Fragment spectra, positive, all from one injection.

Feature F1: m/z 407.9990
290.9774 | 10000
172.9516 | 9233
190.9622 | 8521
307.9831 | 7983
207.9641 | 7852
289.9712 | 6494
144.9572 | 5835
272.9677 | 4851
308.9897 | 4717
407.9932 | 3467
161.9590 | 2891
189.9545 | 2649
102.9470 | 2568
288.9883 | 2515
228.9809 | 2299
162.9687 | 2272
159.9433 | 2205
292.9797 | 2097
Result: Reads as inorganic or metal-containing ion. Eluted at 26 s.

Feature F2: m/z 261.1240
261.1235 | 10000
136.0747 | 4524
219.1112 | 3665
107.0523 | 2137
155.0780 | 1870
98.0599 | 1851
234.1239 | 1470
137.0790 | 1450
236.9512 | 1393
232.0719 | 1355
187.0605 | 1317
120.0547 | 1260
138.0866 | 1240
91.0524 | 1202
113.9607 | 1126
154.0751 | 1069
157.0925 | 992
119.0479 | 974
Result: Tentatively cyclo(tyrosyl-prolyl), O=C1NC(Cc2ccc(O)cc2)C(=O)N2CCCC12 or a related isomer (C14H16N2O3, [M+H]+). Eluted at 118 s.

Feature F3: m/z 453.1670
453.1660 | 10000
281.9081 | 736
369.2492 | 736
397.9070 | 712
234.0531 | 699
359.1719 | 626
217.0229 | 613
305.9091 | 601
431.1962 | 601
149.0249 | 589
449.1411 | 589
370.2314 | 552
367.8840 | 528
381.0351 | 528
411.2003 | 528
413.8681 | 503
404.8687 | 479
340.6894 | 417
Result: Tentative composition C22H31KNaO6+. This ion alone may not settle the call. Eluted at 481 s.

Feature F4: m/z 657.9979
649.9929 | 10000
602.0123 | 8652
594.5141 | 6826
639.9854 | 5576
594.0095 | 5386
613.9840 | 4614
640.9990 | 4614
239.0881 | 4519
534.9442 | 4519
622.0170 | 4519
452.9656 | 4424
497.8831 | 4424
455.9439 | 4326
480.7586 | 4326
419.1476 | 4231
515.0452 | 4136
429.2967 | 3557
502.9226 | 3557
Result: Losses from the precursor: H2O to 639.9854, HCl to 622.0170. No formula scored well. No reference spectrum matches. Eluted at 146 s.

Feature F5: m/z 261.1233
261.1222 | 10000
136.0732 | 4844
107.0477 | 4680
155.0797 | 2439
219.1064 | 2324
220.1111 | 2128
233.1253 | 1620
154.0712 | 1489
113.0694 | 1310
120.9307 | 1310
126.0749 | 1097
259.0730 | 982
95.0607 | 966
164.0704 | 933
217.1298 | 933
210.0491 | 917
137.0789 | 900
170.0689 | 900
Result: Composition C14H17N2O3+; not identified further. Eluted at 120 s.

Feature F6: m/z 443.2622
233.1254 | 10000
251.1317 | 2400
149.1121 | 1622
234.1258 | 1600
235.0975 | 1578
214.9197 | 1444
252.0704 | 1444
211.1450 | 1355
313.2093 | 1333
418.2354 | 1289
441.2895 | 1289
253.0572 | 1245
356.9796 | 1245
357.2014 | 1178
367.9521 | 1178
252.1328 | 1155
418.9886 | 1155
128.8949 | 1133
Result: Composition C22H36N4NaO4+; not identified further. This scan alone may not settle the call. Eluted at 188 s.

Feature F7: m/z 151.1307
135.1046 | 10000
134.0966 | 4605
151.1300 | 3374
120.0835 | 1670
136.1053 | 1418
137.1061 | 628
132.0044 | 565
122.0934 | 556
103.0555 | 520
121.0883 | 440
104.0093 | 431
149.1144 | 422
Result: Tentative composition C10H16N+. What was isolated is the M+1 isotope of that ion. Eluted at 321 s.

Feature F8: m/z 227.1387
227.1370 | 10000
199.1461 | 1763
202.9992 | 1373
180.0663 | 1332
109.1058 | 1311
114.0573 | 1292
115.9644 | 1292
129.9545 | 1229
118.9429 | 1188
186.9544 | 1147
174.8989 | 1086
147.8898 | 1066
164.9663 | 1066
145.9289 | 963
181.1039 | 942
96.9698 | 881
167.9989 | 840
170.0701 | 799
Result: Tentative composition C11H19N2O3+. This scan alone may not settle the call. Some main peaks are unassigned, so the spectrum may be mixed. Eluted at 142 s.

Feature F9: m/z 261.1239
261.1229 | 10000 precursor
136.0749 | 2332 C8H10NO+
107.0505 | 2195 C7H7O+
188.1068 | 1427 C12H14NO+ (loss of C2H3NO2)
219.1112 | 1427 C12H15N2O2+ (loss of C2H2O)
154.0755 | 1331
119.0462 | 878 C3H7N2O3+
137.0798 | 830
155.0808 | 761 C7H11N2O2+
147.0430 | 659 C9H7O2+
113.0702 | 535 C5H9N2O+
150.1346 | 508
109.0631 | 494 C7H9O+
205.0061 | 494
192.9995 | 453
153.0628 | 418
125.0691 | 391 C6H9N2O+
201.9515 | 384
Result: Tentatively cyclo(tyrosyl-prolyl), O=C1NC(Cc2ccc(O)cc2)C(=O)N2CCCC12 or a related isomer (C14H16N2O3, [M+H]+). Class: Carboxylic acids and derivatives. Eluted at 124 s.
Possible structures for C14H16N2O3 [M+H]+ (probability): cyclo(tyrosyl-prolyl), O=C1NC(Cc2ccc(O)cc2)C(=O)N2CCCC12, p=0.58; none of these, p=0.42

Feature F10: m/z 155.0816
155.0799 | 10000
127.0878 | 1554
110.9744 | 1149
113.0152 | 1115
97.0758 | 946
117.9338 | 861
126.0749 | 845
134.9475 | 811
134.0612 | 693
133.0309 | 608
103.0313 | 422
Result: Tentative composition C7H11N2O2+. This scan alone may not settle the call. Eluted at 30 s.

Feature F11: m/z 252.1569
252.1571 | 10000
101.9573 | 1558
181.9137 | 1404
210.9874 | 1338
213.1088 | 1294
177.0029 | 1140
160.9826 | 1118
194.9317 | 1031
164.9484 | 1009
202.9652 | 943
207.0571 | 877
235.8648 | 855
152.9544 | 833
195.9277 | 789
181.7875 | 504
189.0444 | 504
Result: Composition C12H23NNaO3+; not identified further. This ion alone may not settle the call. Eluted at 329 s.

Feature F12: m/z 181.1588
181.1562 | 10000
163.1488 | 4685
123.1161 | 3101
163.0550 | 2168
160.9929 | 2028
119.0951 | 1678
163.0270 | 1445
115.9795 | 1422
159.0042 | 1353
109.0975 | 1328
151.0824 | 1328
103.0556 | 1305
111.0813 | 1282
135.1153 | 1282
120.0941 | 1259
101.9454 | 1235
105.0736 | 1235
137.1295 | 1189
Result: Tentative composition C12H21O+. Eluted at 481 s.

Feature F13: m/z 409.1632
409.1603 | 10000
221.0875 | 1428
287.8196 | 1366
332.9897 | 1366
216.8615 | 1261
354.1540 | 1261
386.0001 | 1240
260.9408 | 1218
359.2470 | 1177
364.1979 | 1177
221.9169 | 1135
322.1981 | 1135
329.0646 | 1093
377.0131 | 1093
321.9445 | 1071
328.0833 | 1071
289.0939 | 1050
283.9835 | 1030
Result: Tentative composition C22H26NaO6+. This ion alone may not settle the call. Some main peaks are unassigned, so the spectrum may be mixed. Eluted at 433 s.

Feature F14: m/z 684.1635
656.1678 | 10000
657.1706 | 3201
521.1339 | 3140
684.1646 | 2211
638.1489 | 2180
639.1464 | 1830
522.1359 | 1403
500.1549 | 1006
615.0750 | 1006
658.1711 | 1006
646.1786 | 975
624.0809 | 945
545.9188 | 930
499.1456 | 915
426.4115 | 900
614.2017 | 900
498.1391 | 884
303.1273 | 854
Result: Losses from the precursor: CO to 656.1678, CH2O2 to 638.1489. No formula scored well. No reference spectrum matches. Eluted at 482 s.

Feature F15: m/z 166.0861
120.0810 | 10000 C8H10N+ phenylalanine immonium
103.0538 | 3154 C8H7+ (loss of CH5NO2)
121.0838 | 1466
166.0857 | 1225 precursor
117.0428 | 469
154.0567 | 443
134.0980 | 404
Result: Likely Phenylalanine, NC(Cc1ccccc1)C(=O)O (C9H11NO2, [M+H]+). Class: Carboxylic acids and derivatives. Eluted at 38 s.
Possible structures for C9H11NO2 [M+H]+ (probability): Phenylalanine, NC(Cc1ccccc1)C(=O)O, p=0.90; none of these, p=0.10

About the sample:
Organism: Actinomyces sp. XH001
Instrument: maXis
Preparation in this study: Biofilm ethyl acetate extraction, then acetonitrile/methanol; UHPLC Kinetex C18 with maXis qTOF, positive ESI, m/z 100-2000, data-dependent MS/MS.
Material: biofilm extract
Study: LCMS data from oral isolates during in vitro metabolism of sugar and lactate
